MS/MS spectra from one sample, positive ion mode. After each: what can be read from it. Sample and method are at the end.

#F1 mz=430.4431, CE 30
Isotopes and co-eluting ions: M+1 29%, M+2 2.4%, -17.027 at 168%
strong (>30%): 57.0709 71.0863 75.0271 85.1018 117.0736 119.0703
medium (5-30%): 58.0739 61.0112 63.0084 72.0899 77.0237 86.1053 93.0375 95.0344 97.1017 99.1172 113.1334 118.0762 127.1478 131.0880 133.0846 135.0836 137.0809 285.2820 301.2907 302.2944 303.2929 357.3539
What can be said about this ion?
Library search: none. Formula: undetermined. Small ions: 119.0703 C5H11O3+, 113.1334 C8H17+, 99.1172 C7H15+, 97.1017 C7H13+, 85.1018 C6H13+, 77.0237 C2H5O3+, 71.0863 C5H11+. Observed at 342 s.

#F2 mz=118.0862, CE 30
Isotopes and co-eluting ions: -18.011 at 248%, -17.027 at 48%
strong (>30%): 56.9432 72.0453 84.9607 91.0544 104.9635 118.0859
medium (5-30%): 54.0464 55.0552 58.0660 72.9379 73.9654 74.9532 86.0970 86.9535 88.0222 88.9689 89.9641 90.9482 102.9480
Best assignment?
Tentative composition C5H12NO2+. Some main peaks are unassigned, so the spectrum may be mixed. Observed at 341 s.

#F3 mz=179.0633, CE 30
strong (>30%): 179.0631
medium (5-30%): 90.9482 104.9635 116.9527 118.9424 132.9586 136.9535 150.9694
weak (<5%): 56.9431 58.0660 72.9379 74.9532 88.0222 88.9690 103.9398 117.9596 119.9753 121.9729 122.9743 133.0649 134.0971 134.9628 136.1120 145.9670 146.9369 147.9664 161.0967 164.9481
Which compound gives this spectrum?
The ion is C9H11N2S+. A better scan would help confirm this. Observed at 344 s.

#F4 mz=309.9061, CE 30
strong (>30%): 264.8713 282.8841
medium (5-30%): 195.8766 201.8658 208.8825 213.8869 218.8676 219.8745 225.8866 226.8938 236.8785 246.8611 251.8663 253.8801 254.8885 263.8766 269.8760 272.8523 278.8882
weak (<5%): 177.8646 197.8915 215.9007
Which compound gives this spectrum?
Likely inorganic or metal-containing ion. Observed at 343 s.

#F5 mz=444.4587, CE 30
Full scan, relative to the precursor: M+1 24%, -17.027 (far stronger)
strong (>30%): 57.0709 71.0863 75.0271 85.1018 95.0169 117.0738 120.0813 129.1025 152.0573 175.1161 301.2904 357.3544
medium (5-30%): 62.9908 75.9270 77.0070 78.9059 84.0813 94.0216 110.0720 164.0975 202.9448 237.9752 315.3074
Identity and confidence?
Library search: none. Formula: undetermined. Small ions: 129.1025 C6H13N2O+, 120.0813 C8H10N+, 85.1018 C6H13+, 84.0813 C5H10N+, 71.0863 C5H11+. Possible markers: 120.0813 (phenylalanine immonium), 84.0813 (lysine or pipecolate immonium). Observed at 345 s.

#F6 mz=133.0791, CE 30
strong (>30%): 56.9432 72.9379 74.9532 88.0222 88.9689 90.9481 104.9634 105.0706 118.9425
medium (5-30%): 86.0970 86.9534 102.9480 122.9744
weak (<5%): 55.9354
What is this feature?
Tentative composition C5H13N2S+. Some main peaks are unassigned, so the spectrum may be mixed. The spectrum may be mixed. Observed at 340 s.

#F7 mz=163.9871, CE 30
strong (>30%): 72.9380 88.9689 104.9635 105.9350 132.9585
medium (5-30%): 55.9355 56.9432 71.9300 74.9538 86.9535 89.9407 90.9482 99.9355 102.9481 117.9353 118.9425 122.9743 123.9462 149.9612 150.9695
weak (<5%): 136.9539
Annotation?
Likely inorganic or metal-containing ion. Observed at 342 s.

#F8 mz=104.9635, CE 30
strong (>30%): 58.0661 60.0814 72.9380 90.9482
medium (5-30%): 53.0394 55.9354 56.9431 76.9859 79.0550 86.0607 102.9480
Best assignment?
Likely iron adduct ion: FeCH5O2+. Observed at 344 s.

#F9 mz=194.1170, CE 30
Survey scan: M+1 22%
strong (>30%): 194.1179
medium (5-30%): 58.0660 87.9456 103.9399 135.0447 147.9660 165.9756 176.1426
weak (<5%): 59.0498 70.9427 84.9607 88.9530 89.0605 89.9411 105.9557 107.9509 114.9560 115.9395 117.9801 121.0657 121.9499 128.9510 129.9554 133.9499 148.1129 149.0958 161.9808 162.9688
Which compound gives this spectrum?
The ion is C11H16NO2+. A better scan would help confirm this. Observed at 340 s.

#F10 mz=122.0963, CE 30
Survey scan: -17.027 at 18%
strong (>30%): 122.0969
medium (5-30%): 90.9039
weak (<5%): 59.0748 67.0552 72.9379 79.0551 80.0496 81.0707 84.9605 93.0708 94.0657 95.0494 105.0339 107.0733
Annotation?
The ion is C8H12N+. Observed at 341 s.

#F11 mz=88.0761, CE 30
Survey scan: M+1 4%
strong (>30%): 88.0763 [C4H10NO+ precursor]
medium (5-30%): 70.0657 [C4H8N+]
weak (<5%): 69.0707 72.9987
Identity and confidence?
The ion is C4H10NO+. Observed at 342 s.
Candidates, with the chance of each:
  Diethanolamine, OCCNCCO as [M+H-H2O]+ (28%)
  1,2-dimethylaziridin-2-ol, CN1CC1(C)O as [M+H]+ (5%)
  2-(1-Aziridinyl)ethanol, OCCN1CC1 as [M+H]+ (4%)
  other (63%)

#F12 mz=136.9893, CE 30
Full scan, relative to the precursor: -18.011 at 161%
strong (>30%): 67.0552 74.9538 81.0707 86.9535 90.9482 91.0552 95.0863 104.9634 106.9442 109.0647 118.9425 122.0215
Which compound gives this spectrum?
Likely iron adduct ion: FeC2H9O3+. Observed at 345 s.

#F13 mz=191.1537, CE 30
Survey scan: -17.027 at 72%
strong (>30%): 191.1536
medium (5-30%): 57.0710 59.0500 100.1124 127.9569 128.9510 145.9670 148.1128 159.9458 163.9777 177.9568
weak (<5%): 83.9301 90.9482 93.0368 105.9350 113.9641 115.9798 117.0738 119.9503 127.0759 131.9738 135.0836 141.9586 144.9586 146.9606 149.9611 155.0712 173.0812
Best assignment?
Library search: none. Formula: undetermined. Small ions: 148.1128 C10H14N+, 100.1124 C6H14N+. Observed at 344 s.

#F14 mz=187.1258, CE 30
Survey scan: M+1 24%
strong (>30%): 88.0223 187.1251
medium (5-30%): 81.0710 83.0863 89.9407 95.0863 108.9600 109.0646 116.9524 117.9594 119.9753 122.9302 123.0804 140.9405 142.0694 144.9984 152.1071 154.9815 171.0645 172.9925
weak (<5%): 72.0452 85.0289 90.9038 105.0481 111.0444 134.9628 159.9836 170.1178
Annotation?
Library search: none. Formula: undetermined. Small ions: 95.0863 C7H11+, 83.0863 C6H11+. Observed at 342 s.

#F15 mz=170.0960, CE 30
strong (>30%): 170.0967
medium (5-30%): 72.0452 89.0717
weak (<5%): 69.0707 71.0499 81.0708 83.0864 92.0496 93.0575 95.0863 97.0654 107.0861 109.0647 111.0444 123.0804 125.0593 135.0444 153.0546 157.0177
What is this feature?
The ion is C12H12N+. Observed at 345 s.

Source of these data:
Organism: Homo sapiens
Acquired on: Agilent 6545 QTOF
Preparation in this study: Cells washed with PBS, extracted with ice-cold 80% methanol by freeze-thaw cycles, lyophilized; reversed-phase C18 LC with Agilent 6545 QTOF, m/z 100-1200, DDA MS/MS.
Strain: MDA-MB-231
Extract: 80% methanol
Material: breast cancer cells
Genotype: KDM2B knockdown (shKDM2B)
Run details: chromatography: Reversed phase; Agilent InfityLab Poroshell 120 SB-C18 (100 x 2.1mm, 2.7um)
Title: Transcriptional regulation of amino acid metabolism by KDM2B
